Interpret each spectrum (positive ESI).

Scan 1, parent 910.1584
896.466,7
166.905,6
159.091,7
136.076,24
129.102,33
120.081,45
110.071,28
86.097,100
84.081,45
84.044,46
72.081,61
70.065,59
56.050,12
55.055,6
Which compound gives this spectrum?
Fragments with one fitting formula: 136.076 C8H10NO+, 129.102 C6H13N2O+, 120.081 C8H10N+, 110.071 C5H8N3+, 86.097 C5H12N+, 84.081 C5H10N+, 84.044 C4H6NO+, 72.081 C4H10N+, 70.065 C4H8N+, 56.050 C3H6N+, 55.055 C4H7+. Often a marker: 136.076 (tyrosine immonium), 120.081 (phenylalanine immonium), 110.071 (histidine immonium); isomers are possible. No confident formula. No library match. It comes off at 5.6 min.

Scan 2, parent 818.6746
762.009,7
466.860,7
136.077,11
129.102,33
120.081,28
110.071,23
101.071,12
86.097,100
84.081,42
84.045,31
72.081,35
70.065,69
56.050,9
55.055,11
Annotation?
Fragments with one fitting formula: 129.102 C6H13N2O+, 120.081 C8H10N+, 110.071 C5H8N3+, 101.071 C4H9N2O+, 86.097 C5H12N+, 84.081 C5H10N+, 84.045 C4H6NO+, 72.081 C4H10N+, 70.065 C4H8N+, 56.050 C3H6N+, 55.055 C4H7+. Often a marker: 120.081 (phenylalanine immonium), 110.071 (histidine immonium), 86.097 (leucine or isoleucine immonium); isomers are possible. No confident formula. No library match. It comes off at 5.9 min.

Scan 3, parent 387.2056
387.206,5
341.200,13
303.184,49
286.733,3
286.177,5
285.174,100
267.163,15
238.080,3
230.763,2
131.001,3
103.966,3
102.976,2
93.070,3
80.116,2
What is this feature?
Losses from the precursor: CH2O2 to 341.200. Tentative formulas, best first: C17H31N4O4S+ 0.53. If right, neutral C17H30N4O4S, [M+H]+. Under C17H31N4O4S+: main product ions: 341.200 C16H29N4O2S+, 303.184 C13H27N4O2S+, 285.174 C13H25N4OS+. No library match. It comes off at 7.0 min.

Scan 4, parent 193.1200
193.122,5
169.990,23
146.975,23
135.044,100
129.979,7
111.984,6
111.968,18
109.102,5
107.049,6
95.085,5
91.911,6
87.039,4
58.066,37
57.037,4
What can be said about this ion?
Fragments with one fitting formula: 95.085 C7H11+, 58.066 C3H8N+. No confident formula. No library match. It comes off at 7.2 min.

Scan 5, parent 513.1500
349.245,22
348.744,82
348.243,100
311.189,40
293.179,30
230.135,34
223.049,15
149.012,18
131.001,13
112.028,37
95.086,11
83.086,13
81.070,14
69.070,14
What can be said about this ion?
Fragments with one fitting formula: 95.086 C7H11+, 83.086 C6H11+, 81.070 C6H9+, 69.070 C5H9+. No confident formula. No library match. It comes off at 7.2 min.

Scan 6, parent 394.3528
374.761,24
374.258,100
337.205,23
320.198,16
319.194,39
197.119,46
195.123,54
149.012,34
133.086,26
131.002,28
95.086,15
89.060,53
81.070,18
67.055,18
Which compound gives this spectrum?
The ion is C21H48NO5+. A better scan would help confirm this. Some main peaks are unassigned, so the spectrum may be mixed. It comes off at 7.4 min.

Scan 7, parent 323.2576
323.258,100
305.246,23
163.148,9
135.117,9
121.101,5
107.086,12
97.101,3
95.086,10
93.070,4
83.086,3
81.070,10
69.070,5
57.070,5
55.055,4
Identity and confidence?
Likely formula C20H34O3 ([M+H]+, ion C20H35O3+). Class: Hydroxy acids and derivatives. (p = 0.84). It comes off at 7.9 min.
Assigned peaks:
  55.055: C4H7+
  57.070: C4H9+
  69.070: C5H9+
  81.070: C6H9+
  83.086: C6H11+
  93.070: C7H9+
  95.086: C7H11+
  97.101: C7H13+
  107.086: C8H11+
  121.101: C9H13+
  135.117: C10H15+
  163.148: C12H19+
  323.258: precursor
Ranked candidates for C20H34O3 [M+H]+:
  CCCc1oc(CCCCCCCCCCC(=O)O)c(C)c1C: 0.19
  CCCCCc1oc(CCCCCCCCC(=O)O)c(C)c1C: 0.10
  none of these: 0.71

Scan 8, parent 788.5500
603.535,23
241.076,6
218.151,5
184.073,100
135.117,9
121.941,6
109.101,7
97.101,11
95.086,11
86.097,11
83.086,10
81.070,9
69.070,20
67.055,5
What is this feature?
Fragments with one fitting formula: 135.117 C10H15+, 109.101 C8H13+, 97.101 C7H13+, 95.086 C7H11+, 86.097 C5H12N+, 83.086 C6H11+, 81.070 C6H9+, 69.070 C5H9+, 67.055 C5H7+. No confident formula. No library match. It comes off at 8.8 min.

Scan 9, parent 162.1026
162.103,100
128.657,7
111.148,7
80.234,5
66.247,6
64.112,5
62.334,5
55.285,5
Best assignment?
The ion is C9H12N3+. A better scan would help confirm this. It comes off at 10.4 min.

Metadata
Sample origin: Mus musculus
Instrument: Q Exactive
Preparation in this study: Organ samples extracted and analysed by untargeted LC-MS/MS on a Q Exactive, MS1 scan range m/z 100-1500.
Sex: female
Material: thymus
Study: ABX 3D Mouse Plates 22-28
Keywords: 3DMouse
Accession: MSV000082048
